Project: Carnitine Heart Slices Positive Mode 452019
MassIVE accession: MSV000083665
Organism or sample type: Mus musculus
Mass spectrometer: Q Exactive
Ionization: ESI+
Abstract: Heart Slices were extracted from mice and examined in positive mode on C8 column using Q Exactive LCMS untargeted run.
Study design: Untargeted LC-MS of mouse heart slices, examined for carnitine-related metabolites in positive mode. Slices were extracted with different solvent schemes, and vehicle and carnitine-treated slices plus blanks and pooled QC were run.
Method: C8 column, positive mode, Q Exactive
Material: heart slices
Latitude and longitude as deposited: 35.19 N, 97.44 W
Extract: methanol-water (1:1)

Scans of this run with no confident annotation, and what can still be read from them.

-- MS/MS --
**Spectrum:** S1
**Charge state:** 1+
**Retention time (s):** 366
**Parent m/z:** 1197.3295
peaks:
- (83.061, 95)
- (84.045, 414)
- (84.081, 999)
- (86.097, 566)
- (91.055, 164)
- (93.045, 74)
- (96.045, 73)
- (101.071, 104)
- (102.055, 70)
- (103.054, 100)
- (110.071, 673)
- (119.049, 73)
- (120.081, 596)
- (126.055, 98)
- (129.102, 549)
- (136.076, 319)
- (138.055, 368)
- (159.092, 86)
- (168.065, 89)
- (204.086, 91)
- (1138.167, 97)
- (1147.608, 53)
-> By mass alone: 159.092 C10H11N2+, 120.081 C8H10N+, 110.071 C5H8N3+, 103.054 C8H7+, 102.055 C4H8NO2+, 101.071 C4H9N2O+, 96.045 C5H6NO+, 93.045 C5H5N2+, 91.055 C7H7+, 86.097 C5H12N+, 84.081 C5H10N+, 84.045 C4H6NO+, 83.061 C4H7N2+. Often a marker: 120.081 (phenylalanine immonium), 110.071 (histidine immonium), 91.055 (benzyl or tropylium); isomers are possible. Formula: undetermined. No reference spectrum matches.

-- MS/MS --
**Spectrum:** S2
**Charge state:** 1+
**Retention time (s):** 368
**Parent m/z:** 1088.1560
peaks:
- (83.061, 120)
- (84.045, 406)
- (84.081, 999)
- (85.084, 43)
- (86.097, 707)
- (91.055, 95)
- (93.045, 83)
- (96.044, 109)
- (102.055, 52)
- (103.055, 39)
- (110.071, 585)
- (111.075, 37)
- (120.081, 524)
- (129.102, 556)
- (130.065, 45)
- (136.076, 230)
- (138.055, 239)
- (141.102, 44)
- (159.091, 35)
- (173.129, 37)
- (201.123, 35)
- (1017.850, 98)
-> By mass alone: 120.081 C8H10N+, 110.071 C5H8N3+, 102.055 C4H8NO2+, 93.045 C5H5N2+, 91.055 C7H7+, 86.097 C5H12N+, 84.081 C5H10N+, 84.045 C4H6NO+, 83.061 C4H7N2+. Often a marker: 120.081 (phenylalanine immonium), 110.071 (histidine immonium), 86.097 (leucine or isoleucine immonium); isomers are possible. Formula: undetermined. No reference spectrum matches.

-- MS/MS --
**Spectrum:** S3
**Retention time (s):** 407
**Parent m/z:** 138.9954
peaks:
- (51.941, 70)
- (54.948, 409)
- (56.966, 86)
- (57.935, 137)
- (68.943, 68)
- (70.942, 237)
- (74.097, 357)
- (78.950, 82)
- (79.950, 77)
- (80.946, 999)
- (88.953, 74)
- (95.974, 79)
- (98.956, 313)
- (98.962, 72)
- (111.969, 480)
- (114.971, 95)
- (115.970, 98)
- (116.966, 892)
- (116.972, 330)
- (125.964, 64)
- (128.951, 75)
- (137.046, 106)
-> Reads as inorganic or metal-containing ion. (p = 0.80)
